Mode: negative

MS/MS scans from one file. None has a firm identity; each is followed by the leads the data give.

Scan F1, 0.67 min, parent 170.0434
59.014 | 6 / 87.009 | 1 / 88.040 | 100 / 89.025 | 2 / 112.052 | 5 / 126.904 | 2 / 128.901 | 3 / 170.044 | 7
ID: No formula scored well. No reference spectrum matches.

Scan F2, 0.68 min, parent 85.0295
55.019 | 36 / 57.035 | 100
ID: Likely formula C4H6O2 ([M-H]-, ion C4H5O2-). Estimated probability 0.99.
Possible structures for C4H6O2 [M-H]- (probability): 0.33 Methacrylic acid, C=C(C)C(=O)O; 0.14 Crotonic acid, CC=CC(=O)O; 0.53 other
Peak assignments: 55.019 C3H3O-; 57.035 C3H5O-

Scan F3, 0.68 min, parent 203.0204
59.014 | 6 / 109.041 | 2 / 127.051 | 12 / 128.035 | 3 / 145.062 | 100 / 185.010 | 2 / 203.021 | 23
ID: No formula scored well. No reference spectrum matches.

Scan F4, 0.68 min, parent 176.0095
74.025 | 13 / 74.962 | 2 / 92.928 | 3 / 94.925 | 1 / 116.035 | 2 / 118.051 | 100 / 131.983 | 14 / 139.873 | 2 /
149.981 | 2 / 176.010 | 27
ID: No formula scored well. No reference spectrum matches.

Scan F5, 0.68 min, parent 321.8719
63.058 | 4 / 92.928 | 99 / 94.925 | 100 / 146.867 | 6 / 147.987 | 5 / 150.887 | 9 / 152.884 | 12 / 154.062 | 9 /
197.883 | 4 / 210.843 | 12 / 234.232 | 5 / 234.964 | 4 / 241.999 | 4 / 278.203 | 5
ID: Reads as inorganic or metal-containing ion. Estimated probability 0.65.

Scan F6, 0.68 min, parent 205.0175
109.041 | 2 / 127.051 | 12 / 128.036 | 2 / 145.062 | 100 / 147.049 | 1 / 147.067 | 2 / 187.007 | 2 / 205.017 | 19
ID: No formula scored well. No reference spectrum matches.

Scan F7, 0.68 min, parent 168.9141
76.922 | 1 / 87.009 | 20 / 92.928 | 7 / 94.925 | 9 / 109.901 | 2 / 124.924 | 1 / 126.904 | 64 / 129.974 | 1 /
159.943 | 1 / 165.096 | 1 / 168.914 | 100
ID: Precursor loses C2H2O to 126.904. No formula scored well. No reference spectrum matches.

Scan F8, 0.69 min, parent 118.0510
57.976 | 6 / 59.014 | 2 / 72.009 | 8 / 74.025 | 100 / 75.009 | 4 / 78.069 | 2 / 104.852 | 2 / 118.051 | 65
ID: Tentatively threonine, CC(O)C(N)C(=O)O (C4H9NO3, [M-H]-). Estimated probability 0.69.
Possible structures for C4H9NO3 [M-H]- (probability): 0.69 threonine, CC(O)C(N)C(=O)O; 0.31 other
Peak assignments: 72.009 C2H2NO2-; 74.025 C2H4NO2-; 118.051 C4H8NO3- (precursor)

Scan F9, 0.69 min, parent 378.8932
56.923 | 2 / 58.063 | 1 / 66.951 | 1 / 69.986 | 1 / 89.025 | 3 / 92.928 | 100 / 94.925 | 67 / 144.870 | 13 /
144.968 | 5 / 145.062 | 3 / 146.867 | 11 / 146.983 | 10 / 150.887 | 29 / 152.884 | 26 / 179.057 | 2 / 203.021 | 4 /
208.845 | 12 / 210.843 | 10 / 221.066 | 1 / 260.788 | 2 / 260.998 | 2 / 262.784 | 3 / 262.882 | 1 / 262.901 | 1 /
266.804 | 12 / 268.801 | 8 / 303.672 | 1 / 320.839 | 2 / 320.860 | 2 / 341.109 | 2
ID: Reads as inorganic or metal-containing ion. Estimated probability 0.65.

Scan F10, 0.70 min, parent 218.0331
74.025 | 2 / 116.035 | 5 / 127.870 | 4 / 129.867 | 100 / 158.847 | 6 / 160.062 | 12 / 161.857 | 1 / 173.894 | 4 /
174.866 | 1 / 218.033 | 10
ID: Reads as inorganic or metal-containing ion. Estimated probability 0.65.

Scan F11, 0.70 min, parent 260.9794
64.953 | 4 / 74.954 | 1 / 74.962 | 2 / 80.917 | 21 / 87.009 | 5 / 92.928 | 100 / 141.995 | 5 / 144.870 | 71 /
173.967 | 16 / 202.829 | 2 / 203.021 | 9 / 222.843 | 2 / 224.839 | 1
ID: Reads as inorganic or metal-containing ion. Estimated probability 0.65.

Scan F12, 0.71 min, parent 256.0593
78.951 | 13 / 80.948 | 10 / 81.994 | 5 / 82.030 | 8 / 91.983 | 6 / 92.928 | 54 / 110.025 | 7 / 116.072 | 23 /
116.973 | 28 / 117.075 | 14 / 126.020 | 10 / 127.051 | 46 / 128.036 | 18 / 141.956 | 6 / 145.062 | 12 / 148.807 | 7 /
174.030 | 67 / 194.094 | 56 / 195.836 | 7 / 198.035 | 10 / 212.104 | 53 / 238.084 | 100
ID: No formula scored well. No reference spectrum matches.

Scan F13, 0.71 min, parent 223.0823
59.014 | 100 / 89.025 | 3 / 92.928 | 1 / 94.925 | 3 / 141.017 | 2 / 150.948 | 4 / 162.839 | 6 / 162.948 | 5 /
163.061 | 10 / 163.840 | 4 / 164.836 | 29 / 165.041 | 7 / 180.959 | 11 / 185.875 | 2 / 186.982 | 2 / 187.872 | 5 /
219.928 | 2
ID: Ion formula C8H15O7-; adduct and structure open. Estimated probability 0.99.
Possible structures for C6H12O5 [M+CH3COO]- (probability): 0.30 Rhamnose, CC1OC(O)C(O)C(O)C1O; 0.70 other
Peak assignments: 59.014 C2H3O2-; 163.061 C6H11O5-; 165.041 C5H9O6-

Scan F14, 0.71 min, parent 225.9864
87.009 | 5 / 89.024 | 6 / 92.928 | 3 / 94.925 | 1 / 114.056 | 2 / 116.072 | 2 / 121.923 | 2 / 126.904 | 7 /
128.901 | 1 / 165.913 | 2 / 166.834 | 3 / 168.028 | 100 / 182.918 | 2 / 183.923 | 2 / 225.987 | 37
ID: No formula scored well. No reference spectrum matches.

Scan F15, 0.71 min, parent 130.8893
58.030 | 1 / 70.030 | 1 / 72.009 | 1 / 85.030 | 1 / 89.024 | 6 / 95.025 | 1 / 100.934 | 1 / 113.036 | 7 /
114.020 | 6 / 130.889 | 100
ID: No formula scored well. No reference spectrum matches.

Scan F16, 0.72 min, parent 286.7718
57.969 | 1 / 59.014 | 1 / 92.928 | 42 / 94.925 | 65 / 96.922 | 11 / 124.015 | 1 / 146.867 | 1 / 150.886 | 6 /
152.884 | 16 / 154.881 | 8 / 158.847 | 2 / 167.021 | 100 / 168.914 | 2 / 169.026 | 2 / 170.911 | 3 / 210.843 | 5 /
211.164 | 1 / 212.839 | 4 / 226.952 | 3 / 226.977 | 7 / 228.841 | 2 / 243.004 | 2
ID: Reads as inorganic or metal-containing ion. Estimated probability 0.80.
